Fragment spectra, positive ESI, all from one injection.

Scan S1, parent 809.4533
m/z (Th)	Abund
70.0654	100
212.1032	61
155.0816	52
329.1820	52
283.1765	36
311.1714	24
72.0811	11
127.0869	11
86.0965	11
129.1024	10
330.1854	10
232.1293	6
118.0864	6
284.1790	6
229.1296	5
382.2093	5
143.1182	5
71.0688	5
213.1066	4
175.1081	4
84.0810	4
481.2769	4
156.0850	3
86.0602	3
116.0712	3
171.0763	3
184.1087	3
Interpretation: Fragments with one fitting formula: 155.0816 C7H11N2O2+, 129.1024 C6H13N2O+, 127.0869 C6H11N2O+, 118.0864 C5H12NO2+, 86.0965 C5H12N+, 72.0811 C4H10N+, 70.0654 C4H8N+. Often a marker: 70.0654 (proline immonium); isomers are possible. Elutes at 2.6 min.

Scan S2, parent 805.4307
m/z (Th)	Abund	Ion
86.0965	100	C5H12N+
185.1652	32	C10H21N2O+
72.0810	28	C4H10N+
171.0765	22	C7H11N2O3+
189.0873	15	C7H13N2O4+
86.0601	14	C4H8NO+
217.0820	12	C8H13N2O5+
159.0765	12	C6H11N2O3+
242.1133	11	C10H16N3O4+
70.0654	10	C4H8N+
74.0603	10	C3H8NO+
219.1338	9	C9H19N2O4+
199.0717	8	C8H11N2O4+
143.0817	7	C6H11N2O2+
256.0927	7	C10H14N3O5+
213.1600	7	C11H21N2O2+
120.0808	6	C8H10N+
142.1229	6	C8H16NO+
131.0818	6	C5H11N2O2+
357.1397	6
228.0976	5	C9H14N3O4+
129.1025	5	C6H13N2O+
260.1238	5	C10H18N3O5+
113.0712	4	C5H9N2O+
201.1238	4	C9H17N2O3+
84.0809	4	C5H10N+
69.0702	4	C5H9+
173.1288	4	C8H17N2O2+
141.0663	4
132.1022	4
311.1346	4
87.0999	4
161.0922	3
84.0445	3
329.1457	3
215.1029	3
Interpretation: Best ion formula, uncertain: C34H61N8O14+. This ion alone may not settle the call. Estimated probability 0.68. Elutes at 2.5 min.

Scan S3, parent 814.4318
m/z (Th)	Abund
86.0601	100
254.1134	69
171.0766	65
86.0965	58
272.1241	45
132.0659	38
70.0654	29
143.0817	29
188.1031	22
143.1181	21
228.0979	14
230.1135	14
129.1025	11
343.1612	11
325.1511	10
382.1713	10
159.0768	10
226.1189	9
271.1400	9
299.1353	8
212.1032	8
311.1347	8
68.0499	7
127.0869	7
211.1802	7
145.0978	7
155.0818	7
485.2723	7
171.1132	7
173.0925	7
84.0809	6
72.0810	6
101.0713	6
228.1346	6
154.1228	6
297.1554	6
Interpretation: Fragments with one fitting formula: 173.0925 C7H13N2O3+, 171.1132 C8H15N2O2+, 171.0766 C7H11N2O3+, 159.0768 C6H11N2O3+, 155.0818 C7H11N2O2+, 154.1228 C9H16NO+, 143.1181 C7H15N2O+, 143.0817 C6H11N2O2+, 132.0659 C5H10NO3+, 129.1025 C6H13N2O+, 127.0869 C6H11N2O+, 101.0713 C4H9N2O+, 86.0965 C5H12N+, 86.0601 C4H8NO+, 84.0809 C5H10N+, 72.0810 C4H10N+, 70.0654 C4H8N+, 68.0499 C4H6N+. Often a marker: 86.0965 (leucine or isoleucine immonium), 70.0654 (proline immonium); isomers are possible. Elutes at 2.6 min.

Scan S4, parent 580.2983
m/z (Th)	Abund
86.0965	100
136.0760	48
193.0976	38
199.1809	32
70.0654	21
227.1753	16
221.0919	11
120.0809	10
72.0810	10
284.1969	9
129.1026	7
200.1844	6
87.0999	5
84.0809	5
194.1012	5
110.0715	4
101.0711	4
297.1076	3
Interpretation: Fragments with one fitting formula: 136.0760 C8H10NO+, 129.1026 C6H13N2O+, 120.0809 C8H10N+, 86.0965 C5H12N+, 72.0810 C4H10N+, 70.0654 C4H8N+. Often a marker: 136.0760 (tyrosine immonium), 86.0965 (leucine or isoleucine immonium), 70.0654 (proline immonium); isomers are possible. Elutes at 2.7 min.

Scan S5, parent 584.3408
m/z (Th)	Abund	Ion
70.0654	100	C4H8N+
86.0965	58	C5H12N+
72.0810	37	C4H10N+
129.1025	31	C6H13N2O+
155.0815	30	C7H11N2O2+
329.1820	24	C14H25N4O5+
84.0809	18	C5H10N+
127.0867	15	C6H11N2O+
116.0708	12	C5H10NO2+
86.0600	11	C4H8NO+
254.1497	10	C12H20N3O3+
110.0714	10	C5H8N3+
132.0657	8	C5H10NO3+
369.2135	7	C17H29N4O5+
272.1604	7	C12H22N3O4+
84.0445	7	C4H6NO+
141.1025	7	C7H13N2O+
130.0501	6	C5H8NO3+
169.0973	6	C8H13N2O2+
101.0712	6	C4H9N2O+
330.1849	5
102.0550	5	C4H8NO2+
91.8888	5
136.0760	5	C8H10NO+
147.0768	5	C5H11N2O3+
244.1292	5	C10H18N3O4+
183.1492	5	C10H19N2O+
171.0765	4	C7H11N2O3+
143.1182	4	C7H15N2O+
212.1030	4
175.1077	4
71.0687	4
169.1339	4
229.1541	4
199.1083	4
120.0810	4
Interpretation: Best ion formula, uncertain: C26H46N7O8+. Estimated probability 0.55. Elutes at 2.5 min.

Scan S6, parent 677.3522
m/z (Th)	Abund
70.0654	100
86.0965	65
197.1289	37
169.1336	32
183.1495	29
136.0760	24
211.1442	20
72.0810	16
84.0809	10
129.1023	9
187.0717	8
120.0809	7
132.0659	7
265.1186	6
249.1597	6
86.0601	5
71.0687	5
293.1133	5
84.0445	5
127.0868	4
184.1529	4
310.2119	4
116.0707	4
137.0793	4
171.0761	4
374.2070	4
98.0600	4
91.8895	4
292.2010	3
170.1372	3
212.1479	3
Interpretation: Fragments with one fitting formula: 136.0760 C8H10NO+, 132.0659 C5H10NO3+, 129.1023 C6H13N2O+, 120.0809 C8H10N+, 86.0965 C5H12N+, 86.0601 C4H8NO+, 84.0809 C5H10N+, 72.0810 C4H10N+, 70.0654 C4H8N+. Often a marker: 136.0760 (tyrosine immonium), 86.0965 (leucine or isoleucine immonium), 70.0654 (proline immonium); isomers are possible. Elutes at 2.5 min.

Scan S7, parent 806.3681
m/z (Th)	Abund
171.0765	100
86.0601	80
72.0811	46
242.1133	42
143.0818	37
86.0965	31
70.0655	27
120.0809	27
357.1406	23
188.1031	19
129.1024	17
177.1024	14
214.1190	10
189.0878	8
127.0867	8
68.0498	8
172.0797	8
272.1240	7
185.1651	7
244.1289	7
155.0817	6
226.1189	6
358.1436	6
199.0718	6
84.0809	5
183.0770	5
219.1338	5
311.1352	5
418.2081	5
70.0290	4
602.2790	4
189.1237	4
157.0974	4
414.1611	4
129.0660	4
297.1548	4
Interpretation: Fragments with one fitting formula: 171.0765 C7H11N2O3+, 155.0817 C7H11N2O2+, 143.0818 C6H11N2O2+, 129.1024 C6H13N2O+, 127.0867 C6H11N2O+, 120.0809 C8H10N+, 86.0965 C5H12N+, 86.0601 C4H8NO+, 84.0809 C5H10N+, 72.0811 C4H10N+, 70.0655 C4H8N+, 68.0498 C4H6N+. Often a marker: 120.0809 (phenylalanine immonium), 86.0965 (leucine or isoleucine immonium), 70.0655 (proline immonium); isomers are possible. Elutes at 2.5 min.

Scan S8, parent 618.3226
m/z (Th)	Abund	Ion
70.0654	100	C4H8N+
86.0965	71	C5H12N+
183.1495	40	C10H19N2O+
197.1288	37	C10H17N2O2+
136.0760	26	C8H10NO+
169.1336	25	C9H17N2O+
72.0810	16	C4H10N+
129.1025	13	C6H13N2O+
311.1231	13
211.1445	13	C11H19N2O2+
118.0863	10	C5H12NO2+
84.0809	9	C5H10N+
310.2128	8	C16H28N3O3+
98.0600	7	C5H8NO+
249.1600	6	C14H21N2O2+
86.0601	6	C4H8NO+
84.0445	5	C4H6NO+
127.0868	5	C6H11N2O+
618.3215	5	C27H45N7NaO8+ (precursor)
189.0874	5	C7H13N2O4+
110.0715	5	C5H8N3+
120.0808	5	C8H10N+
126.0553	4	C6H8NO2+
91.8887	4
155.0817	4
116.0708	4
374.2075	3
201.1239	3
148.0605	3
101.0711	3
132.0659	3
Interpretation: C27H45N7NaO8+; most likely C27H45N7O8 as [M+Na]+. No structure assigned. Likely class: Polypeptides. This ion alone may not settle the call. Estimated probability 0.86. Elutes at 2.5 min.

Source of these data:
Organism or sample type: Clostridium sporogenes
MS platform: Q Exactive
Study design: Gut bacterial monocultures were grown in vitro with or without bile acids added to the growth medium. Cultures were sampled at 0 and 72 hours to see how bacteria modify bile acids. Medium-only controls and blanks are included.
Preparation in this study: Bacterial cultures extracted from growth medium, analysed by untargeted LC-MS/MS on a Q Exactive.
Strain: G000007625 | Clostridium sporogenes ATCC 15579
Treatment: bile acids added
Material: bacterial culture
Time: 72 h
Title: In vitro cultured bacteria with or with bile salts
Tags: Bile acids, Mono-culture
